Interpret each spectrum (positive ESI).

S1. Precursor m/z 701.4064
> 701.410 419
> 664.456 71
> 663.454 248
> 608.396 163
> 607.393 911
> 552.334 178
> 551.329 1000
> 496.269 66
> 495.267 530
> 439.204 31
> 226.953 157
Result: Tentative composition C42H63KO4P+. Another ion of the same compound would help confirm this. RT = 36.9 min

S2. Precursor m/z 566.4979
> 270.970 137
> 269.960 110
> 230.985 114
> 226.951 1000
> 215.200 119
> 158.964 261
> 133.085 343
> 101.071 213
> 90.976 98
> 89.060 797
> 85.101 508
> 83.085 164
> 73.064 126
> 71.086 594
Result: Ion C31H68NO7+, likely [M+NH4]+ of C31H64O7; structure open. Likely class: Organooxygen compounds. RT = 35.8 min.
Candidates for C31H64O7 [M+NH4]+, with the chance of each: CCCCCCCCCCOCCOCCOCCOCCOCCOCCOCCCCCCCCC (in silico) (10%); none of these (90%)
Peak assignments: 215.200 C13H27O2+; 85.101 C6H13+; 83.085 C6H11+; 73.064 C4H9O+; 71.086 C5H11+

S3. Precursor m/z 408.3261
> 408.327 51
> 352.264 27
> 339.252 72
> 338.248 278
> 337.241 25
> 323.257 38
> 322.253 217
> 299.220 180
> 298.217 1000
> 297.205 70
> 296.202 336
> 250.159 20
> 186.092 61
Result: Ion C28H42NO+, likely [M+H]+ of C28H41NO; structure open. RT = 36.2 min.
Peak assignments: 408.327 C28H42NO+ precursor; 338.248 C23H32NO+ (loss of C5H10); 322.253 C23H32N+ (loss of C5H10O); 298.217 C20H28NO+; 296.202 C20H26NO+; 186.092 C12H12NO+

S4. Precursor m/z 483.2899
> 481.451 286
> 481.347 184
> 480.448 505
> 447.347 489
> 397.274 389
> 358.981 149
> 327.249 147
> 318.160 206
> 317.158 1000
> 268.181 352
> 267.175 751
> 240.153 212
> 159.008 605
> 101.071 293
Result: Small ions: 101.071 C4H9N2O+. RT = 37.6 min

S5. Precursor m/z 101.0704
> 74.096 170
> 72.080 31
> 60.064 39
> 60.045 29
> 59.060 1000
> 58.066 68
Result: Ion C4H9N2O+, likely [M+H]+ of C4H8N2O; structure open. RT = 38.2 min.
Candidates for C4H8N2O [M+H]+, with the chance of each: N-(1-aminoethylidene)acetamide, CC(=O)N=C(C)N (10%); N-(methyliminomethyl)acetamide, CN=CNC(C)=O (5%); none of these (85%)
Peak assignments: 59.060 C2H7N2+ (loss of C2H2O); 58.066 C3H8N+ (loss of HNCO)

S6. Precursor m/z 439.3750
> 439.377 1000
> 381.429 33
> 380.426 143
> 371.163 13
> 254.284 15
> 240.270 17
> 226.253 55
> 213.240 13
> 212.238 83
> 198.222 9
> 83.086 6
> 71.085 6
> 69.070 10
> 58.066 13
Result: Small ions: 69.070 C5H9+, 58.066 C3H8N+. RT = 37.7 min

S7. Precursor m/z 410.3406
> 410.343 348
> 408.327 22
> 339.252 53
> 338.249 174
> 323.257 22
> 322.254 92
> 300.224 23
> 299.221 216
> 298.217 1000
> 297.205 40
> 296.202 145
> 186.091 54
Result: Tentative composition C28H44NO+. RT = 36.1 min.
Peak assignments: 410.343 C28H44NO+ precursor; 338.249 C23H32NO+ (loss of C5H12); 322.254 C23H32N+ (loss of C5H12O); 298.217 C20H28NO+; 296.202 C20H26NO+; 186.091 C12H12NO+

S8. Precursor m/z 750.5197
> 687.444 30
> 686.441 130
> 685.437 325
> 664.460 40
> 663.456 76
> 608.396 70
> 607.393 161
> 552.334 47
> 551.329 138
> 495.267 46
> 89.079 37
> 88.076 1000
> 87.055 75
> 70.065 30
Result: Small ions: 88.076 C4H10NO+, 87.055 C3H7N2O+. Formula candidates: C48H68N3O4+ (score 0.09, explains 65%). RT = 36.8 min

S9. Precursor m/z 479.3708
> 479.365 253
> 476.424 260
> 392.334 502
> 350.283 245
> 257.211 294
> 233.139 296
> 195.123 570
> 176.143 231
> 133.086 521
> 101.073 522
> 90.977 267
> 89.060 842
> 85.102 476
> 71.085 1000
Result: Small ions: 133.086 C6H13O3+, 89.060 C4H9O2+, 85.102 C6H13+, 71.085 C5H11+. Commonly read as 133.086 (polyethylene glycol unit), 89.060 (polyethylene glycol unit), though other structures fit. RT = 36.5 min

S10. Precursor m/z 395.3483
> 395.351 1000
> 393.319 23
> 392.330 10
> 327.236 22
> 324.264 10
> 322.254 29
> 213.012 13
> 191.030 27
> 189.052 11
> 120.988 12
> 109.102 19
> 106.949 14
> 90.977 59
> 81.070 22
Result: Small ions: 109.102 C8H13+, 81.070 C6H9+. RT = 37.5 min

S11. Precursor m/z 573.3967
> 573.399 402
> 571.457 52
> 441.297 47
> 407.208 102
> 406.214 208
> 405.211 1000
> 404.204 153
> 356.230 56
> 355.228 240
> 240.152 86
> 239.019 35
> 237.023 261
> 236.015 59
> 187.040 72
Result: Tentative composition C30H62NaO4S2+. RT = 35.5 min.
Peak assignments: 573.399 C30H62NaO4S2+ precursor; 405.211 C18H38NaO4S2+; 355.228 C18H36NaO3S+; 187.040 C6H12NaO3S+

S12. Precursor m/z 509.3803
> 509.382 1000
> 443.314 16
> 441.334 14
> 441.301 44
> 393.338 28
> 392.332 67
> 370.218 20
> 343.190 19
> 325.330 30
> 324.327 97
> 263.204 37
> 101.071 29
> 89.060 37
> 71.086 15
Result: Small ions: 101.071 C4H9N2O+, 89.060 C4H9O2+. Commonly read as 89.060 (polyethylene glycol unit), though other structures fit. RT = 34.8 min

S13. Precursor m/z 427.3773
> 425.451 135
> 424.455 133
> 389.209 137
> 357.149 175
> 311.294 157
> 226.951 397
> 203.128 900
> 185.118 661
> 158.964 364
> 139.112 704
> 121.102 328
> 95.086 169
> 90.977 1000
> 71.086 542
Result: Ion C26H51O4+, likely [M+H]+ of C26H50O4; structure open. Likely class: Fatty Acyls. RT = 37.5 min.
Candidates for C26H50O4 [M+H]+, with the chance of each: Dioctyl sebacate, CCCCCCCCOC(=O)CCCCCCCCC(=O)OCCCCCCCC (18%); bis (2ethylhexyl) sebacate, CCCCC(CC)COC(=O)CCCCCCCCC(=O)OCC(CC)CCCC (10%); bis(2,2,4-trimethylpentyl) decanedioate, CC(C)CC(C)(C)COC(=O)CCCCCCCCC(=O)OCC(C)(C)CC(C)C (6%); bis(6-methylheptyl) decanedioate, CC(C)CCCCCOC(=O)CCCCCCCCC(=O)OCCCCCC(C)C (4%); none of these (62%)
Peak assignments: 203.128 C10H19O4+; 185.118 C10H17O3+; 139.112 C9H15O+; 121.102 C9H13+; 95.086 C7H11+; 71.086 C5H11+

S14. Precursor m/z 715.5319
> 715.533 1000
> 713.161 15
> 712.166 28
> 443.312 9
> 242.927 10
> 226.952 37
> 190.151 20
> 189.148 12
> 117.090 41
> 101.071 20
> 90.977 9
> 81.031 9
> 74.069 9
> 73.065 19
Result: Small ions: 101.071 C4H9N2O+, 73.065 C4H9O+. RT = 34.9 min

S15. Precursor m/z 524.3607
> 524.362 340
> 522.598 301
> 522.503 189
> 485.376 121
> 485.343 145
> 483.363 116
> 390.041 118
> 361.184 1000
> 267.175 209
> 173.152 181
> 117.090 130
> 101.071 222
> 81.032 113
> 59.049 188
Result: Small ions: 101.071 C4H9N2O+, 59.049 C3H7O+. RT = 34.8 min

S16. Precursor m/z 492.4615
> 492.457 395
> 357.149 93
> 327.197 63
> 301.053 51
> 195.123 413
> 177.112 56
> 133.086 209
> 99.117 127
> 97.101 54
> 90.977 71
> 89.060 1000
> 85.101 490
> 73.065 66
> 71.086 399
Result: Tentative composition C28H62NO5+. RT = 37.9 min.
Candidates for C28H58O5 [M+NH4]+, with the chance of each: 1-[2-[2-[2-(2-decoxyethoxy)ethoxy]ethoxy]ethoxy]decane, CCCCCCCCCCOCCOCCOCCOCCOCCCCCCCCCC (19%); 2-[2-[2-(2-icosoxyethoxy)ethoxy]ethoxy]ethanol, CCCCCCCCCCCCCCCCCCCCOCCOCCOCCOCCO (15%); none of these (66%)
Peak assignments: 195.123 C8H19O5+; 99.117 C7H15+; 97.101 C7H13+; 85.101 C6H13+; 73.065 C4H9O+; 71.086 C5H11+

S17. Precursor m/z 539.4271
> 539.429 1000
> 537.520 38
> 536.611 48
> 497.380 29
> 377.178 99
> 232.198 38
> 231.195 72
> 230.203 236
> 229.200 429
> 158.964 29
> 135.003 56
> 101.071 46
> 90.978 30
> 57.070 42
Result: Small ions: 101.071 C4H9N2O+, 57.070 C4H9+. RT = 35.5 min

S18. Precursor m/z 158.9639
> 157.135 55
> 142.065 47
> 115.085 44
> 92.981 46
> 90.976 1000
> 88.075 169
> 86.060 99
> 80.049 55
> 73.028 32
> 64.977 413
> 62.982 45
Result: No annotation. RT = 37.2 min

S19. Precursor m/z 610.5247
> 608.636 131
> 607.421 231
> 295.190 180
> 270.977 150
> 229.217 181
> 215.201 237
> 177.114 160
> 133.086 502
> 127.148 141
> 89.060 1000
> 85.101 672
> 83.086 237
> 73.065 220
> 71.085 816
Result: Ion C33H72NO8+, likely [M+NH4]+ of C33H68O8; structure open. Likely class: Organooxygen compounds. RT = 35.5 min.
Candidates for C33H68O8 [M+NH4]+, with the chance of each: CCCCCCCCCCOCCOCCOCCOCCOCCOCCOCCOCCCCCCCCC (in silico) (12%); none of these (88%)
Peak assignments: 295.190 C17H27O4+; 229.217 C14H29O2+; 215.201 C13H27O2+; 127.148 C9H19+; 85.101 C6H13+; 83.086 C6H11+; 73.065 C4H9O+; 71.085 C5H11+

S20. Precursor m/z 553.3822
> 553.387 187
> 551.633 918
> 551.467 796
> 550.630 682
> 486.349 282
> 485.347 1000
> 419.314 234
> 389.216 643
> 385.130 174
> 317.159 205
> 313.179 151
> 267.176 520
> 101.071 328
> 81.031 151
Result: Small ions: 101.071 C4H9N2O+. RT = 35.9 min

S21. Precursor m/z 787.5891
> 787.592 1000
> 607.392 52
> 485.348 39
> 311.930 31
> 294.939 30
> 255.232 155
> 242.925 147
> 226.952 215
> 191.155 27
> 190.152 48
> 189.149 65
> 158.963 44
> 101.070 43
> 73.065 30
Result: Small ions: 73.065 C4H9O+. RT = 38.2 min

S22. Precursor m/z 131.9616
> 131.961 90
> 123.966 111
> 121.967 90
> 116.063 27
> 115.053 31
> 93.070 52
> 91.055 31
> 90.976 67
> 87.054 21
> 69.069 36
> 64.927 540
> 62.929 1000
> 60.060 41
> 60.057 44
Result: Likely inorganic or metal-containing ion. RT = 35.4 min

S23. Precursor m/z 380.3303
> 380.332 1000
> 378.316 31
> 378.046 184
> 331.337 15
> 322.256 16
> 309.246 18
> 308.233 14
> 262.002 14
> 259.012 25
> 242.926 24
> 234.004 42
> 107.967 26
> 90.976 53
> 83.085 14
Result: Small ions: 83.085 C6H11+. RT = 35.4 min

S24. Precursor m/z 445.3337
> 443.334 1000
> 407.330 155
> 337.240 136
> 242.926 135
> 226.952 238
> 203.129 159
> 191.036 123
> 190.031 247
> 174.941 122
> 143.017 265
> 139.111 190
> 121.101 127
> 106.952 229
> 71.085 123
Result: Small ions: 71.085 C5H11+. RT = 37.7 min

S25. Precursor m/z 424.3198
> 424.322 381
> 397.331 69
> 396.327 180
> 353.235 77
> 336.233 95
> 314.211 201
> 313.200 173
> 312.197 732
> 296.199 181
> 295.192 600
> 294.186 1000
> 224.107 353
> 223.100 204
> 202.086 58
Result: Losses from the precursor: CO to 396.327. Formula candidates: C28H42NO2+ (score 0.73, explains 78%). Under C28H42NO2+: assigned ions: 396.327 C27H42NO+, 336.233 C23H30NO+, 314.211 C20H28NO2+, 312.197 C20H26NO2+, 294.186 C20H24NO+, 224.107 C15H14NO+, 202.086 C12H12NO2+. RT = 36.1 min

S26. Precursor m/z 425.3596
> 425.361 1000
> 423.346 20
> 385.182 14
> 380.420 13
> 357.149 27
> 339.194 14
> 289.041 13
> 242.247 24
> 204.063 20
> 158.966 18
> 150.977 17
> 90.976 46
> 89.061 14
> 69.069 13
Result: No confident match or formula. RT = 35.5 min

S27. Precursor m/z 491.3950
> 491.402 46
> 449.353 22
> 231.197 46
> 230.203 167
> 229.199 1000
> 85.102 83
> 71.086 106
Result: Small ions: 85.102 C6H13+, 71.086 C5H11+. RT = 37.2 min

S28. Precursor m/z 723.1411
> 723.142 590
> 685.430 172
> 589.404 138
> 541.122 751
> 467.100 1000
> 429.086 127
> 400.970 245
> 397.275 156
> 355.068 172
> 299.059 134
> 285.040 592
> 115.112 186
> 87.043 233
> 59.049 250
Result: Small ions: 115.112 C7H15O+, 59.049 C3H7O+. RT = 34.9 min

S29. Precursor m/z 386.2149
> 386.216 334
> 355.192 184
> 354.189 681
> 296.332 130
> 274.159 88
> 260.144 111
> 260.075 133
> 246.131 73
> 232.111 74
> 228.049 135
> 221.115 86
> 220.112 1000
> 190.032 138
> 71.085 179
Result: Losses from the precursor: CH4O to 354.189. Small ions: 71.085 C5H11+. Formula candidates: C23H32NO2S+ (score 0.09, explains 57%). RT = 35.3 min

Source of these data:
Source: Pseudomonas protegens
Instrument: maXis
Preparation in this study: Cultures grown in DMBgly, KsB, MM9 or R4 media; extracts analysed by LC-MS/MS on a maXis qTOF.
Medium: DMBgly
Strain: Pf5
Dataset: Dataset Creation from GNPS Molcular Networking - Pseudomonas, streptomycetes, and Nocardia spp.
